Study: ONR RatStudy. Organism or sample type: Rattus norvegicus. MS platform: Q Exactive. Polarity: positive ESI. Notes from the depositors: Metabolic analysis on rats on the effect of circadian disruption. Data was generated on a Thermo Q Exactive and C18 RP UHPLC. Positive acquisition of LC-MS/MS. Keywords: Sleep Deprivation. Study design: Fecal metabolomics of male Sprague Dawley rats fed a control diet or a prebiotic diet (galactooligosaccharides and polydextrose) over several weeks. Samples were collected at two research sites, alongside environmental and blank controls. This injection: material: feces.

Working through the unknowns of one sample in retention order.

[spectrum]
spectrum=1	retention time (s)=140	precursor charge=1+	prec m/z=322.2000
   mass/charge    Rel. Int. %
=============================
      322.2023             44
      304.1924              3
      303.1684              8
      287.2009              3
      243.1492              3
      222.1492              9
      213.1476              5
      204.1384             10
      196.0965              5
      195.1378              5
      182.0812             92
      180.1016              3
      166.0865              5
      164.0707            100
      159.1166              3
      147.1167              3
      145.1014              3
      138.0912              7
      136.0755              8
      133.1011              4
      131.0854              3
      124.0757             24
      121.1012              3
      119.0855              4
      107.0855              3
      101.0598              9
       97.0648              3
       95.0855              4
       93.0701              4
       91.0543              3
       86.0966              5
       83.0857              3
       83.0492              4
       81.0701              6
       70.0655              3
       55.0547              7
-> Likely formula C18H27NO4 ([M+H]+, ion C18H28NO4+). Confidence 0.74.
Assigned peaks: 55.0547 C4H7+; 81.0701 C6H9+; 86.0966 C5H12N+; 95.0855 C7H11+; 101.0598 C5H9O2+; 124.0757 C7H10NO+; 136.0755 C8H10NO+; 138.0912 C8H12NO+; 164.0707 C9H10NO2+; 166.0865 C9H12NO2+; 182.0812 C9H12NO3+; 195.1378 C12H19O2+; 196.0965 C10H14NO3+; 204.1384 C13H18NO+; 213.1476 C12H21O3+; 222.1492 C13H20NO2+; 322.2023 precursor

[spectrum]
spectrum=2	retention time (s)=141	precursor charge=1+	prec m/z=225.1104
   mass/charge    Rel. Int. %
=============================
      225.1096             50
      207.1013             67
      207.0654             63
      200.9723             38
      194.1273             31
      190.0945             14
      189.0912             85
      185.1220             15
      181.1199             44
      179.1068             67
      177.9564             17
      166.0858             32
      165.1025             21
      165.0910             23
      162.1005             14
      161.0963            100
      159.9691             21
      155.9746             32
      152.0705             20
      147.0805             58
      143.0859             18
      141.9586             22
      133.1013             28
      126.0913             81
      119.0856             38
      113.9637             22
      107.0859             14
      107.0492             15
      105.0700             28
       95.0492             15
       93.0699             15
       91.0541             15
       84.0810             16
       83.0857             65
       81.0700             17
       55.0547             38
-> Losses from the precursor: CO2 to 181.1199. By mass alone: 119.0856 C9H11+, 105.0700 C8H9+, 93.0699 C7H9+, 91.0541 C7H7+, 84.0810 C5H10N+, 83.0857 C6H11+, 81.0700 C6H9+, 55.0547 C4H7+. Commonly read as 84.0810 (lysine or pipecolate immonium), though other structures fit.

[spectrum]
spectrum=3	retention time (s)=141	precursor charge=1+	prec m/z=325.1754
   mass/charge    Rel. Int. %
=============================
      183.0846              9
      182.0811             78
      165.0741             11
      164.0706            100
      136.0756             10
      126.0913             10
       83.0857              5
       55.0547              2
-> Best ion formula, uncertain: C16H25N2O5+. This spectrum alone may not be enough to confirm it. Confidence 0.72.
Assigned peaks: 83.0857 C6H11+; 126.0913 C7H12NO+; 136.0756 C8H10NO+; 164.0706 C9H10NO2+; 182.0811 C9H12NO3+

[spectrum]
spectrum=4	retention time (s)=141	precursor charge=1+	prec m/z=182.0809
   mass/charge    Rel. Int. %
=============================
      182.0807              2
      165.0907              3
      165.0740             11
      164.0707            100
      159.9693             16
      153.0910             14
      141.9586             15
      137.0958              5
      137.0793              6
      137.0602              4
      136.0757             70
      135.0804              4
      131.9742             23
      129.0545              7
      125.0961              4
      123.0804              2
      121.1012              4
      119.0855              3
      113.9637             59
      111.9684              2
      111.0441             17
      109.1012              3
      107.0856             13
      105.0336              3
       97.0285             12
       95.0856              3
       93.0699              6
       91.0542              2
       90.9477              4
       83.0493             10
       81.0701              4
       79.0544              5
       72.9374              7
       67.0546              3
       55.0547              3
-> Likely formula C9H11NO3 ([M+H]+, ion C9H12NO3+). Confidence 0.87.
Assigned peaks: 79.0544 C6H7+; 83.0493 C5H7O+ loss of C4H5NO2; 93.0699 C7H9+ loss of C2H3NO3; 97.0285 C5H5O2+ loss of C4H7NO; 107.0856 C8H11+ loss of CHNO3; 111.0441 C6H7O2+ loss of C3H5NO; 129.0545 C6H9O3+ loss of C3H3N; 136.0757 C8H10NO+ loss of CH2O2; 164.0707 C9H10NO2+ loss of H2O; 182.0807 precursor

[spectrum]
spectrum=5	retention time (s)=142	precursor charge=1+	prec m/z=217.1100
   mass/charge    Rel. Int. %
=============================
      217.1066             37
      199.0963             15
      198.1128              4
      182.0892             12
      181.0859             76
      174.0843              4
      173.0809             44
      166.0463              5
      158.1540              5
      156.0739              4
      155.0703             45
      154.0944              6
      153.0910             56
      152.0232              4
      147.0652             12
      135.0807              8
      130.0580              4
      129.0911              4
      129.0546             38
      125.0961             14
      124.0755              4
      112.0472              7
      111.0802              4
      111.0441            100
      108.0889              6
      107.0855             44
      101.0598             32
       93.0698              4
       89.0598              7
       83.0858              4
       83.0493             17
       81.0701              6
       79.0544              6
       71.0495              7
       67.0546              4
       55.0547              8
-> By mass alone: 107.0855 C8H11+, 81.0701 C6H9+, 79.0544 C6H7+, 71.0495 C4H7O+, 55.0547 C4H7+.

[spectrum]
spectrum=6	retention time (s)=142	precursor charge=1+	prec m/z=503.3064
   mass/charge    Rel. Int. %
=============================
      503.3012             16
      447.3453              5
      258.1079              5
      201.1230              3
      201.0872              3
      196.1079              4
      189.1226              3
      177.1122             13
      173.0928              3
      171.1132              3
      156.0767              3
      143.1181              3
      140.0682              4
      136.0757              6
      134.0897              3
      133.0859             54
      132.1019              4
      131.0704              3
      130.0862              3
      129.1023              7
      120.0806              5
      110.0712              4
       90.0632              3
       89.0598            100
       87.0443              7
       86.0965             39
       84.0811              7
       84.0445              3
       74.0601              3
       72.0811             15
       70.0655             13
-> By mass alone: 89.0598 C4H9O2+, 87.0443 C4H7O2+, 86.0965 C5H12N+, 84.0811 C5H10N+, 72.0811 C4H10N+, 70.0655 C4H8N+. Commonly read as 89.0598 (polyethylene glycol unit), 86.0965 (leucine or isoleucine immonium), though other structures fit.

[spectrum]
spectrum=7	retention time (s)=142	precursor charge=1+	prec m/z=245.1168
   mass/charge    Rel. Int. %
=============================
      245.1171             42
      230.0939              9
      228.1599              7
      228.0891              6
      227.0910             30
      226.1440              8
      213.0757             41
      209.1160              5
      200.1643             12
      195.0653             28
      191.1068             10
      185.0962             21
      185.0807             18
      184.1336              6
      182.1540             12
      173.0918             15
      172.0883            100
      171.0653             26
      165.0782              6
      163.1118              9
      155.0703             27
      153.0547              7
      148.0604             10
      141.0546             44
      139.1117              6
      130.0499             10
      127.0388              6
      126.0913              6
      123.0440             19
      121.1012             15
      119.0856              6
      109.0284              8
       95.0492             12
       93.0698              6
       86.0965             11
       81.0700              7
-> Losses from the precursor: C2H4O2 to 185.0962. By mass alone: 119.0856 C9H11+, 93.0698 C7H9+, 86.0965 C5H12N+, 81.0700 C6H9+.

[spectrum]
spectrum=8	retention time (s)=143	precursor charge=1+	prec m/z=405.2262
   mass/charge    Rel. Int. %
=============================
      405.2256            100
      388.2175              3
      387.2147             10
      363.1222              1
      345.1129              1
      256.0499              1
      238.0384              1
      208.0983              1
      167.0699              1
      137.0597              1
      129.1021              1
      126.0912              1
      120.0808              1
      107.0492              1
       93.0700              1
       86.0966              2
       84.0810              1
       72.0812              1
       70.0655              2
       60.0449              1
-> Losses from the precursor: H2O to 387.2147. By mass alone: 120.0808 C8H10N+, 93.0700 C7H9+, 86.0966 C5H12N+, 84.0810 C5H10N+, 72.0812 C4H10N+, 70.0655 C4H8N+, 60.0449 C2H6NO+. Commonly read as 86.0966 (leucine or isoleucine immonium), 70.0655 (proline immonium), though other structures fit.

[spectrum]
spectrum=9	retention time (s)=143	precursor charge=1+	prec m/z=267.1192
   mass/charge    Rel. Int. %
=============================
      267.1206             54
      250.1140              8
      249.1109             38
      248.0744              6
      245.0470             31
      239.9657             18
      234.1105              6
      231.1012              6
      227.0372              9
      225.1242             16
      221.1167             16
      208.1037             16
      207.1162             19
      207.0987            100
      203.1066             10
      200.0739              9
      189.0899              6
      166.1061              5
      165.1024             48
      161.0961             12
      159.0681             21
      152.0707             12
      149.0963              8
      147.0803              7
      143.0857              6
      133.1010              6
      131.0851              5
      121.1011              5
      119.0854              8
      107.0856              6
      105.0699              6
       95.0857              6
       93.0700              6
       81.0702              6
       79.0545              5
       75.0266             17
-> Best ion formula, uncertain: C12H20NaO5+.

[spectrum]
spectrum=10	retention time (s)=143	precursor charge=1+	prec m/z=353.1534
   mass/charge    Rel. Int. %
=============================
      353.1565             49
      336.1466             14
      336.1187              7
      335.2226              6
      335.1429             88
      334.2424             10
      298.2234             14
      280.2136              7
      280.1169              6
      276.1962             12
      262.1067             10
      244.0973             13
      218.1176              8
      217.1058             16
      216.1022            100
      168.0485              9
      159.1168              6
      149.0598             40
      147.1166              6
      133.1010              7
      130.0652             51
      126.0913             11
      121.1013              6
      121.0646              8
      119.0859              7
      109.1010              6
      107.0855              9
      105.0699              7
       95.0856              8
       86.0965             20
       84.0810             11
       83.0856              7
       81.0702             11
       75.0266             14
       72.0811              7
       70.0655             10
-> Losses from the precursor: H2O to 335.1429. By mass alone: 159.1168 C12H15+, 147.1166 C11H15+, 130.0652 C9H8N+, 119.0859 C9H11+, 109.1010 C8H13+, 107.0855 C8H11+, 105.0699 C8H9+, 95.0856 C7H11+, 86.0965 C5H12N+, 84.0810 C5H10N+, 83.0856 C6H11+, 81.0702 C6H9+, 72.0811 C4H10N+, 70.0655 C4H8N+. Commonly read as 130.0652 (indole methylene), 86.0965 (leucine or isoleucine immonium), though other structures fit. Ranked ion formulas (unconfirmed): C17H25N2O4S+ (score 0.37, explains 84%).

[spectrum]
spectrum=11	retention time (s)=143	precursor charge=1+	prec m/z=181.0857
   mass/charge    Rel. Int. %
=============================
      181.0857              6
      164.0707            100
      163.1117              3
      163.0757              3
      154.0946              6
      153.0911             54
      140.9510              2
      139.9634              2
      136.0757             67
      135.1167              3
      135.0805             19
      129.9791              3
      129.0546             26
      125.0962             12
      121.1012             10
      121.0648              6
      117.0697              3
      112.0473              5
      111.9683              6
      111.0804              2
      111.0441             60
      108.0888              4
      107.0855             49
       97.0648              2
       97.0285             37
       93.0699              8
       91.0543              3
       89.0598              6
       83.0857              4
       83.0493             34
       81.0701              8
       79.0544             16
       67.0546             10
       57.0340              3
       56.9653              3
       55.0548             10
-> Best ion formula, uncertain: C10H13O3+. Confidence 0.73.
Assigned peaks: 55.0548 C4H7+; 67.0546 C5H7+; 79.0544 C6H7+; 81.0701 C6H9+; 83.0493 C5H7O+ loss of C5H6O2; 83.0857 C6H11+ loss of C4H2O3; 89.0598 C4H9O2+ loss of C6H4O; 93.0699 C7H9+ loss of C3H4O3; 97.0285 C5H5O2+ loss of C5H8O; 107.0855 C8H11+ loss of C2H2O3; 111.0441 C6H7O2+ loss of C4H6O; 121.0648 C8H9O+ loss of C2H4O2; 125.0962 C8H13O+ loss of C2O2; 129.0546 C6H9O3+ loss of C4H4; 135.0805 C9H11O+ loss of CH2O2; 153.0911 C9H13O2+ loss of CO; 181.0857 precursor

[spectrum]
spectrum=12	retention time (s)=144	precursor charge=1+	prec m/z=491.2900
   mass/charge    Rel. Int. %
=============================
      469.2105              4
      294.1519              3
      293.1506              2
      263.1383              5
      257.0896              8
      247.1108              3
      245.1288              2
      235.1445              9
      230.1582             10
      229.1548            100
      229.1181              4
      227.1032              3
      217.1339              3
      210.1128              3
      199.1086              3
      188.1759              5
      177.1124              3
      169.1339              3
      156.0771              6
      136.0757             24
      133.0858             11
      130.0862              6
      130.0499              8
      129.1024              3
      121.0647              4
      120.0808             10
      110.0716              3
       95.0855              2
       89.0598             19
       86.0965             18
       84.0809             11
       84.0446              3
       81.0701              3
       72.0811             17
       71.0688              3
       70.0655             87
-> Best ion formula, uncertain: C25H39N4O6+. A better scan would help confirm this. Confidence 0.58.
Assigned peaks: 70.0655 C4H8N+; 72.0811 C4H10N+; 84.0809 C5H10N+; 86.0965 C5H12N+; 120.0808 C8H10N+; 121.0647 C8H9O+; 130.0499 C5H8NO3+; 130.0862 C6H12NO2+; 136.0757 C8H10NO+; 156.0771 C6H10N3O2+; 188.1759 C9H22N3O+; 229.1181 C10H17N2O4+; 229.1548 C11H21N2O3+; 235.1445 C13H19N2O2+; 263.1383 C14H19N2O3+

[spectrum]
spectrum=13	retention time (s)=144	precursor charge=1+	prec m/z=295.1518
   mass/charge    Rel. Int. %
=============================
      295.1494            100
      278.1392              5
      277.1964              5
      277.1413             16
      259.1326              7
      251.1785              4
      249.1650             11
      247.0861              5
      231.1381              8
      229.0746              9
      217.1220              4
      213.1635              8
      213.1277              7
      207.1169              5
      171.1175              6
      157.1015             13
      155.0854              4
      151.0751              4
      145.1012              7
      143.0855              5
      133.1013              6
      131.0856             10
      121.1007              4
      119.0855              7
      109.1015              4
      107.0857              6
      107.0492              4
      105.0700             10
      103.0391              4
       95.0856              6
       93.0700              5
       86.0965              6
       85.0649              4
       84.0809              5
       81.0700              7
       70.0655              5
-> Losses from the precursor: H2O to 277.1413. By mass alone: 171.1175 C13H15+, 157.1015 C12H13+, 155.0854 C12H11+, 145.1012 C11H13+, 143.0855 C11H11+, 131.0856 C10H11+, 119.0855 C9H11+, 109.1015 C8H13+, 107.0857 C8H11+, 105.0700 C8H9+, 103.0391 C4H7O3+, 95.0856 C7H11+, 93.0700 C7H9+, 86.0965 C5H12N+, 84.0809 C5H10N+, 81.0700 C6H9+, 70.0655 C4H8N+. Commonly read as 86.0965 (leucine or isoleucine immonium), 84.0809 (lysine or pipecolate immonium), 70.0655 (proline immonium), though other structures fit.

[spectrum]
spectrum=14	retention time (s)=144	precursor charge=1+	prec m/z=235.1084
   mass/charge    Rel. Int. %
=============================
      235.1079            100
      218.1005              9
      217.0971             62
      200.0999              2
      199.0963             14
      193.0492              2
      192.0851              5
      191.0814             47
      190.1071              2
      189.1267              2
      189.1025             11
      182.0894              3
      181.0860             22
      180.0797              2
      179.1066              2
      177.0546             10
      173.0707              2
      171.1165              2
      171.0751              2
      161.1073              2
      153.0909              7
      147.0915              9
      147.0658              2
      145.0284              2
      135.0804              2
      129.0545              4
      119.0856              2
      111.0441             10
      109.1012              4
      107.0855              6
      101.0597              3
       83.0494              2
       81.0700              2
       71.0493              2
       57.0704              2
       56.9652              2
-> Likely formula C12H14N2O3 ([M+H]+, ion C12H15N2O3+). Confidence 0.87.
Chance of each structure for C12H14N2O3 [M+H]+: 4-(2-hydroxyethyl)-6,7-dimethyl-1H-quinoxaline-2,3-dione, Cc1cc2[nH]c(=O)c(=O)n(CCO)c2cc1C, p=0.27; none of these, p=0.73
Assigned peaks: 101.0597 C5H9O2+; 107.0855 C8H11+; 109.1012 C8H13+; 111.0441 C6H7O2+; 129.0545 C6H9O3+; 147.0915 C9H11N2+ loss of C3H4O3; 153.0909 C9H13O2+ loss of C3H2N2O; 177.0546 C10H9O3+ loss of C2H6N2; 181.0860 C10H13O3+ loss of C2H2N2; 189.1025 C11H13N2O+ loss of CH2O2; 191.0814 C10H11N2O2+ loss of C2H4O; 217.0971 C12H13N2O2+ loss of H2O; 235.1079 precursor

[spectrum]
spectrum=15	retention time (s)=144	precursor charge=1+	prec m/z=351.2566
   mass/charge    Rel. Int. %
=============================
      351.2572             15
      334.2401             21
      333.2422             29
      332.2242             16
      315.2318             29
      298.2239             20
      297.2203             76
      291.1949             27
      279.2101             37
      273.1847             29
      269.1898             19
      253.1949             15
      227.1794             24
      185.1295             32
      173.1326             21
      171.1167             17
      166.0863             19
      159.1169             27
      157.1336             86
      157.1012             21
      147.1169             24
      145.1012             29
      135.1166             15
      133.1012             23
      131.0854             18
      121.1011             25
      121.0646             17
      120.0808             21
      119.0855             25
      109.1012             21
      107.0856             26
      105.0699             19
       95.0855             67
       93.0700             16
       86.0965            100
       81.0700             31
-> By mass alone: 173.1326 C13H17+, 159.1169 C12H15+, 147.1169 C11H15+, 145.1012 C11H13+, 135.1166 C10H15+, 131.0854 C10H11+, 120.0808 C8H10N+, 119.0855 C9H11+, 109.1012 C8H13+, 107.0856 C8H11+, 105.0699 C8H9+, 95.0855 C7H11+, 93.0700 C7H9+, 86.0965 C5H12N+, 81.0700 C6H9+. Commonly read as 120.0808 (phenylalanine immonium), 86.0965 (leucine or isoleucine immonium), though other structures fit.

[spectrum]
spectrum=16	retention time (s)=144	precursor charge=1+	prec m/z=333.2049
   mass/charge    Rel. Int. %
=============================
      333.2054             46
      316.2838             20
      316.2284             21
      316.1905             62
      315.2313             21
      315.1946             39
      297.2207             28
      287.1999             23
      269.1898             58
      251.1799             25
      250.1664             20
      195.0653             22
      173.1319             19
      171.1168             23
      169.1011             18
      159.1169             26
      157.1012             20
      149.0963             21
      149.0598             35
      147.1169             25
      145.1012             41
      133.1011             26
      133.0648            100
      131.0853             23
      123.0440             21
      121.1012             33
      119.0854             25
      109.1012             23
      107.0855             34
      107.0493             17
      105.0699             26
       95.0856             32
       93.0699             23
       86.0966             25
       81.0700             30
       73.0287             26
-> Losses from the precursor: H2O to 315.1946, CH2O2 to 287.1999, CH2O2 + H2O to 269.1898. By mass alone: 173.1319 C13H17+, 171.1168 C13H15+, 169.1011 C13H13+, 159.1169 C12H15+, 157.1012 C12H13+, 147.1169 C11H15+, 145.1012 C11H13+, 131.0853 C10H11+, 119.0854 C9H11+, 109.1012 C8H13+, 107.0855 C8H11+, 105.0699 C8H9+, 95.0856 C7H11+, 93.0699 C7H9+, 86.0966 C5H12N+, 81.0700 C6H9+, 73.0287 C3H5O2+. Commonly read as 86.0966 (leucine or isoleucine immonium), though other structures fit.
